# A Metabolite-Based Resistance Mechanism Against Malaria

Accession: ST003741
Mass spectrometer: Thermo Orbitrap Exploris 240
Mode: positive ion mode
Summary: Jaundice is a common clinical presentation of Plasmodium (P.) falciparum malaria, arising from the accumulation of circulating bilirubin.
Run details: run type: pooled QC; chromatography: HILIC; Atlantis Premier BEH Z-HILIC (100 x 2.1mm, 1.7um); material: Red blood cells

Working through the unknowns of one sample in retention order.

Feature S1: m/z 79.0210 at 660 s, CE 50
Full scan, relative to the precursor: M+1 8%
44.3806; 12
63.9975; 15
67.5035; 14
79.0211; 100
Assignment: Composition C2H7OS+; not identified further. This scan alone may not settle the call.

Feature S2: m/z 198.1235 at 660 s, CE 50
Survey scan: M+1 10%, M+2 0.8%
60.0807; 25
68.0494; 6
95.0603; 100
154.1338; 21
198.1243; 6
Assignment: Likely Hercynine, C[N+](C)(C)C(Cc1cnc[nH]1)C(=O)[O-] (C9H15N3O2, [M+H]+). Likely class: Carboxylic acids and derivatives. Estimated probability 0.71.
Structure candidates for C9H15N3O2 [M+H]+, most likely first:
  Hercynine, C[N+](C)(C)C(Cc1cnc[nH]1)C(=O)[O-] 0.71
  not listed 0.29
Assigned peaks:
  60.0807: C3H10N+ protonated trimethylamine
  68.0494: C4H6N+
  95.0603: C5H7N2+
  154.1338: C8H16N3+
  198.1243: C9H16N3O2+ (precursor)

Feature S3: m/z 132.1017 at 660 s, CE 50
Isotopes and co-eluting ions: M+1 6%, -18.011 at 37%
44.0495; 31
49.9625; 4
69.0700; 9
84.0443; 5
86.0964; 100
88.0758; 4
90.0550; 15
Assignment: [M+H]+ of C6H13NO2; probably Leucine, CC(C)CC(N)C(=O)O or a near isomer. Likely class: Carboxylic acids and derivatives. Estimated probability 0.81.
Structure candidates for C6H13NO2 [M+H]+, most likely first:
  Leucine, CC(C)CC(N)C(=O)O 0.81
  not listed 0.19
Assigned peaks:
  44.0495: C2H6N+
  69.0700: C5H9+
  84.0443: C4H6NO+
  86.0964: C5H12N+
  88.0758: C4H10NO+
  90.0550: C3H8NO2+

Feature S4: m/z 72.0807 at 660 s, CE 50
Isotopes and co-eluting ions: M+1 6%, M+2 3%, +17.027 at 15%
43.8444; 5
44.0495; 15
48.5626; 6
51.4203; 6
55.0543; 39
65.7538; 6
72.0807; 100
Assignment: C4H10N+; most likely C4H9N as [M+H]+. No structure assigned. Estimated probability 0.88.
Structure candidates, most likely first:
  Pyrrolidine, C1CCNC1 as [M+H]+ 0.22
  1-aminobutan-2-ol, CCC(O)CN as [M+H-H2O]+ 0.03
  not listed 0.75
Assigned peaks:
  44.0495: C2H6N+
  55.0543: C4H7+
  72.0807: C4H10N+ (precursor)

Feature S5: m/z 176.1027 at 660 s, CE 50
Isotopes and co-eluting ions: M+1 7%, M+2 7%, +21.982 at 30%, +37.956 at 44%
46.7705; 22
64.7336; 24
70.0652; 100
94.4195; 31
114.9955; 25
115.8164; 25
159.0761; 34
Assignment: Composition C6H14N3O3+; not identified further. Estimated probability 1.00.
Structure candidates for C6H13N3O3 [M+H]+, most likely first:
  Citrulline, NC(=O)NCCCC(N)C(=O)O 0.15
  not listed 0.85
Assigned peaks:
  70.0652: C4H8N+
  159.0761: C6H11N2O3+

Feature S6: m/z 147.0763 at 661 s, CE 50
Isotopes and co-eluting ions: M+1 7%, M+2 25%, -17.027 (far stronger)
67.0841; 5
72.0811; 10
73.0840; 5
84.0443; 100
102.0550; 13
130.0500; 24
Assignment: [M+H]+ of C5H10N2O3; a weak lead is Glutamine, NC(=O)CCC(N)C(=O)O or something close to it. Likely class: Carboxylic acids and derivatives. Estimated probability 0.56.
Structure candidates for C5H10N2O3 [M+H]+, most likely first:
  Glutamine, NC(=O)CCC(N)C(=O)O 0.45
  not listed 0.55
Assigned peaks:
  72.0811: C4H10N+
  84.0443: C4H6NO+
  102.0550: C4H8NO2+
  130.0500: C5H8NO3+

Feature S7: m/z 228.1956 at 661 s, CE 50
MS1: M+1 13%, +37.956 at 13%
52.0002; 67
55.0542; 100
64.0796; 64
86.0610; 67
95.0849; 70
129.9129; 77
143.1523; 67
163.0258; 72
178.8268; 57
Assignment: Tentative composition C13H26NO2+. Some main peaks are unassigned, so the spectrum may be mixed.

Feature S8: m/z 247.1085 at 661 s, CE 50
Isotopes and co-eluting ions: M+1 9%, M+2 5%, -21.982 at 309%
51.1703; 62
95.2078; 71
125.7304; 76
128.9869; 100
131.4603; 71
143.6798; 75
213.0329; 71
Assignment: Tentative composition C8H20N2NaO3S+. This ion alone may not settle the call. Some main peaks are unassigned, so the spectrum may be mixed.

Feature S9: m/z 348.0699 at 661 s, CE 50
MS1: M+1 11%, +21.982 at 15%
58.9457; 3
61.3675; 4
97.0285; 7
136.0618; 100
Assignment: [M+H]+ of C10H14N5O7P; a weak lead is adenosine 5'-monophosphate, Nc1ncnc2c1ncn2C1OC(COP(=O)(O)O)C(O)C1O or something close to it. Estimated probability 0.53.
Structure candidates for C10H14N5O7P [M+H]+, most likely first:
  adenosine 5'-monophosphate, Nc1ncnc2c1ncn2C1OC(COP(=O)(O)O)C(O)C1O 0.48
  2'-Adenylic acid, Nc1ncnc2c1ncn2C1OC(CO)C(O)C1OP(=O)(O)O 0.13
  3'-AMP, Nc1ncnc2c1ncn2C1OC(CO)C(OP(=O)(O)O)C1O 0.04
  Alpha-adenosine monophosphate, Nc1ncnc2ncn(C3OC(COP(=O)(O)O)C(O)C3O)c12 0.03
  not listed 0.32
Assigned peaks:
  97.0285: C5H5O2+
  136.0618: C5H6N5+

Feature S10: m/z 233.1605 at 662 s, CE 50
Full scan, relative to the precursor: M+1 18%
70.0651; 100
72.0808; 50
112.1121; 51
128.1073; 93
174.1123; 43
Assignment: Tentative composition C9H21N4O3+. Likely class: Carboxylic acids and derivatives. Estimated probability 0.82.
Structure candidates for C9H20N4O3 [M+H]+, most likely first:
  NC(N)=NCCCC(NCCCO)C(=O)O (in silico) 0.10
  COCCNC(N)=NCCCC(N)C(=O)O 0.07
  not listed 0.83
Assigned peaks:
  70.0651: C4H8N+
  72.0808: C4H10N+
  112.1121: C7H14N+
  128.1073: C7H14NO+
  174.1123: C8H16NO3+

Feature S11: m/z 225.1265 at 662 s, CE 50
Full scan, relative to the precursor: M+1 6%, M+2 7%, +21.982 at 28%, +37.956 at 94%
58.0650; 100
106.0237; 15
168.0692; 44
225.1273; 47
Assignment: C8H21N2O3S+; most likely C8H20N2O3S as [M+H]+. No structure assigned. Estimated probability 0.76.
Assigned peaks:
  58.0650: C3H8N+
  168.0692: C5H14NO3S+
  225.1273: C8H21N2O3S+ (precursor)

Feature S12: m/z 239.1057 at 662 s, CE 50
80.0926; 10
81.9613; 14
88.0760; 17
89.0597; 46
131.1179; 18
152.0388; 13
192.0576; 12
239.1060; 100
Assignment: Likely 4-(2-Hydroxyethyl)-1-piperazineethanesulfonic acid, O=S(=O)(O)CCN1CCN(CCO)CC1 (C8H18N2O4S, [M+H]+). Likely class: Diazinanes. Estimated probability 0.81. The spectrum may be mixed.
Structure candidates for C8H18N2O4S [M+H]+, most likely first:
  4-(2-Hydroxyethyl)-1-piperazineethanesulfonic acid, O=S(=O)(O)CCN1CCN(CCO)CC1 0.81
  not listed 0.19
Assigned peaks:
  88.0760: C4H10NO+
  89.0597: C4H9O2+
  131.1179: C6H15N2O+ (piece *N1CCN(CCO)CC1)
  239.1060: C8H19N2O4S+ (precursor)

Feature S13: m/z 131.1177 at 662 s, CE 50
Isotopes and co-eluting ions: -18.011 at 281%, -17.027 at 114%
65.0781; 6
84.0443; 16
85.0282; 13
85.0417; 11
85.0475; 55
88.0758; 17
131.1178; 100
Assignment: Tentative composition C6H15N2O+. Possibly formed in the source.

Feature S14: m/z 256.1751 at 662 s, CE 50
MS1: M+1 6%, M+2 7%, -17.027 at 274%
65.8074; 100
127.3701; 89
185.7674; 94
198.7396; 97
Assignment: Composition C10H26NO6+; not identified further. This ion alone may not settle the call. Some main peaks are unassigned, so the spectrum may be mixed.

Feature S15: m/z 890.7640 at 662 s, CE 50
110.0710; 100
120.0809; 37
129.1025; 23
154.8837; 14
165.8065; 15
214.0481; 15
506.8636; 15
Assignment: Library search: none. No formula scored well. Small ions: 129.1025 C6H13N2O+, 120.0809 C8H10N+, 110.0710 C5H8N3+. Possible markers: 120.0809 (phenylalanine immonium), 110.0710 (histidine immonium). The spectrum may be mixed.

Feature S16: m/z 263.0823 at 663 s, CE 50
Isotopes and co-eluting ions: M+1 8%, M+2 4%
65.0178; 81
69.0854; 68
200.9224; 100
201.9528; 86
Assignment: Tentative composition C8H20KN2O3S+. This ion alone may not settle the call. Some main peaks are unassigned, so the spectrum may be mixed.

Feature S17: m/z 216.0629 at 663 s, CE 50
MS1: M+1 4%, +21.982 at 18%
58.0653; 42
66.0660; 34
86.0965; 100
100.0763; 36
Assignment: Tentative composition C5H15NO6P+. This scan alone may not settle the call. Estimated probability 0.77.
Assigned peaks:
  58.0653: C3H8N+
  86.0965: C5H12N+
  100.0763: C5H10NO+

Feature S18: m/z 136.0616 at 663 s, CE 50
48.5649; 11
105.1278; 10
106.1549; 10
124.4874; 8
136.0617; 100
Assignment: Composition C5H6N5+; not identified further. This scan alone may not settle the call.

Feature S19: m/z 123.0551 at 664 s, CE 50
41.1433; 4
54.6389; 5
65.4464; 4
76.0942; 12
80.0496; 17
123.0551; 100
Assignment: Composition C6H7N2O+; not identified further. This scan alone may not settle the call.

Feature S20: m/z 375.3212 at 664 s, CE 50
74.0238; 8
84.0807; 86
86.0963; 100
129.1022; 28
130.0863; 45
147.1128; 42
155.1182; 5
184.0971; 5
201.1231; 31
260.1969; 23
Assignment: Composition C20H43N2O4+; not identified further. This scan alone may not settle the call. Estimated probability 0.95. The spectrum may be mixed.
Assigned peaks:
  74.0238: C2H4NO2+
  84.0807: C5H10N+
  86.0963: C5H12N+
  129.1022: C6H13N2O+
  130.0863: C6H12NO2+
  147.1128: C6H15N2O2+
  155.1182: C8H15N2O+
  184.0971: C9H14NO3+
  201.1231: C9H17N2O3+

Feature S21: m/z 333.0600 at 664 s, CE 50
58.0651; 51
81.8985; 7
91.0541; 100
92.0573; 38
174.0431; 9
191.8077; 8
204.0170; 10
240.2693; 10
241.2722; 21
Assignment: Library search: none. No formula scored well. Small ions: 91.0541 C7H7+, 58.0651 C3H8N+. Possible markers: 91.0541 (benzyl or tropylium). The spectrum may be mixed.

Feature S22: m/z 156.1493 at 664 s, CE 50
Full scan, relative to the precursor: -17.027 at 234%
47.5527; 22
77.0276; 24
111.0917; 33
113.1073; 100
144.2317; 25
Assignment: C8H18N3+; most likely C8H17N3 as [M+H]+. No structure assigned. Estimated probability 0.91.
Structure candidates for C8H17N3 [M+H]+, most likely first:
  1-Ethyl-3-(3-dimethylaminopropyl)carbodiimide, CCN=C=NCCCN(C)C 0.37
  not listed 0.63
Assigned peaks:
  111.0917: C6H11N2+
  113.1073: C6H13N2+

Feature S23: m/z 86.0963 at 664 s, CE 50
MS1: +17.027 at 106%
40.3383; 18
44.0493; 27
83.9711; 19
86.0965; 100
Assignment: Composition C5H12N+; not identified further. This scan alone may not settle the call.

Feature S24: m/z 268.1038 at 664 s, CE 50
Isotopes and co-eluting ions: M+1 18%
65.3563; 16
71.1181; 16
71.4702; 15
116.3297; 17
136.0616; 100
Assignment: Composition C10H14N5O4+; not identified further. This scan alone may not settle the call. Estimated probability 0.94.
Structure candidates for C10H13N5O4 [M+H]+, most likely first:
  2-(hydroxymethyl)-5-(2-imino-1H-purin-9-yl)oxolane-3,4-diol, N=c1nc2c(c[nH]1)ncn2C1OC(CO)C(O)C1O 0.12
  Adenosine, Nc1ncnc2c1ncn2C1OC(CO)C(O)C1O 0.04
  2-(6-aminopurin-9-yl)oxane-3,4,5-triol, Nc1ncnc2c1ncn2C1OCC(O)C(O)C1O 0.03
  not listed 0.81
Assigned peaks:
  136.0616: C5H6N5+

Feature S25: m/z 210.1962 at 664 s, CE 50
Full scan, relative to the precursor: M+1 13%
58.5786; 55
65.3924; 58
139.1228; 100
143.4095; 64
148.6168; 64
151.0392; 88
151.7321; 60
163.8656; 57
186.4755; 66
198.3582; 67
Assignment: Tentative composition C12H24N3+. This scan alone may not settle the call. Some main peaks are unassigned, so the spectrum may be mixed.

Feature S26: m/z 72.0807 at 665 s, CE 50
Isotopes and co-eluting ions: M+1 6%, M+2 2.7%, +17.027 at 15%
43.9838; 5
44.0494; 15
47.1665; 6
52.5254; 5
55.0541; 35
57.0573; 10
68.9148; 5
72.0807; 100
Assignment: C4H10N+; most likely C4H9N as [M+H]+. No structure assigned. Estimated probability 0.89.
Structure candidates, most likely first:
  Pyrrolidine, C1CCNC1 as [M+H]+ 0.21
  1-amino-2-methylpropan-2-ol, CC(C)(O)CN as [M+H-H2O]+ 0.05
  not listed 0.74
Assigned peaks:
  44.0494: C2H6N+
  55.0541: C4H7+
  72.0807: C4H10N+ (precursor)

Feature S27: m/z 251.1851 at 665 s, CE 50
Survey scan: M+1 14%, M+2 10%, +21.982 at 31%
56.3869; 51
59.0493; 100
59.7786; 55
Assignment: Composition C12H27O5+; not identified further. This scan alone may not settle the call. Some main peaks are unassigned, so the spectrum may be mixed.

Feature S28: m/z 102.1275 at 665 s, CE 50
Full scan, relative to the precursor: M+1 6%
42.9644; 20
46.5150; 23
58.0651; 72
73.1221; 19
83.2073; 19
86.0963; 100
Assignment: C6H16N+; most likely C6H15N as [M+H]+. No structure assigned. Likely class: Organonitrogen compounds. Estimated probability 0.83.
Structure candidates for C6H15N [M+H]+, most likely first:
  1,3-Dimethylbutylamine, CC(C)CC(C)N 0.38
  Triethylamine, CCN(CC)CC 0.10
  N,N-dimethylbutylamine, CCCCN(C)C 0.06
  not listed 0.46
Assigned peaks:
  58.0651: C3H8N+
  86.0963: C5H12N+

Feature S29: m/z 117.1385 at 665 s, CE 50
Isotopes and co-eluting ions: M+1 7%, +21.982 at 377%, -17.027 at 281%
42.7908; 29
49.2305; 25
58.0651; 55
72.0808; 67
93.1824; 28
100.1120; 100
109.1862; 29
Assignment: C6H17N2+; most likely C6H16N2 as [M+H]+. No structure assigned. Likely class: Organonitrogen compounds. Estimated probability 0.98.
Assigned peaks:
  58.0651: C3H8N+
  72.0808: C4H10N+
  100.1120: C6H14N+

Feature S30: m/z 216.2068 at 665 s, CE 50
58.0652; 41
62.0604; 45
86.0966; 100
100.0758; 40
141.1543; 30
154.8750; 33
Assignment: Tentative composition C11H26N3O+. Estimated probability 0.80. The spectrum may be mixed.
Assigned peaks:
  58.0652: C3H8N+
  62.0604: C2H8NO+
  86.0966: C5H12N+
  100.0758: C5H10NO+

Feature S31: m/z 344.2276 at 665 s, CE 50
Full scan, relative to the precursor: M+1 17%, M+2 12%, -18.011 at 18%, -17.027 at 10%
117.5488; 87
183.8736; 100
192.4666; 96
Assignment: Tentative composition C14H34NO8+. This scan alone may not settle the call. Some main peaks are unassigned, so the spectrum may be mixed.

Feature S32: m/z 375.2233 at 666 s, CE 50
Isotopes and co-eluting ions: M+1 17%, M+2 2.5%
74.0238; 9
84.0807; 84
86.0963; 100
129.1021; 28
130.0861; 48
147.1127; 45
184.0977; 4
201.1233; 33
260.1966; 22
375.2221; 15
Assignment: [M+H]+ of C16H30N4O6; a weak lead is aspartylisoleucyllysine, CCC(C)C(NC(=O)C(N)CC(=O)O)C(=O)NC(CCCCN)C(=O)O or something close to it. Estimated probability 0.52.
Structure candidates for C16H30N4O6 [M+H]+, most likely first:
  aspartylleucyllysine, CC(C)CC(NC(=O)C(N)CC(=O)O)C(=O)NC(CCCCN)C(=O)O 0.10
  aspartylisoleucyllysine, CCC(C)C(NC(=O)C(N)CC(=O)O)C(=O)NC(CCCCN)C(=O)O 0.09
  not listed 0.81
Assigned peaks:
  74.0238: C2H4NO2+
  84.0807: C5H10N+
  86.0963: C5H12N+
  129.1021: C6H13N2O+
  130.0861: C6H12NO2+
  147.1127: C6H15N2O2+
  201.1233: C9H17N2O3+
  260.1966: C12H26N3O3+
  375.2221: C16H31N4O6+ (precursor)

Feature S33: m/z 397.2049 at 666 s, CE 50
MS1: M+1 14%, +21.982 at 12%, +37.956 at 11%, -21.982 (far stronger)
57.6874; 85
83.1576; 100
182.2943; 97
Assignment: Composition C16H30N4NaO6+; not identified further. This ion alone may not settle the call. Some main peaks are unassigned, so the spectrum may be mixed.

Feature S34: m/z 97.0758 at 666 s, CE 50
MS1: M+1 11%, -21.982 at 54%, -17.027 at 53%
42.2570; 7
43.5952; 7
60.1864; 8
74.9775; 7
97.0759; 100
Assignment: Composition C5H9N2+; not identified further. This scan alone may not settle the call.
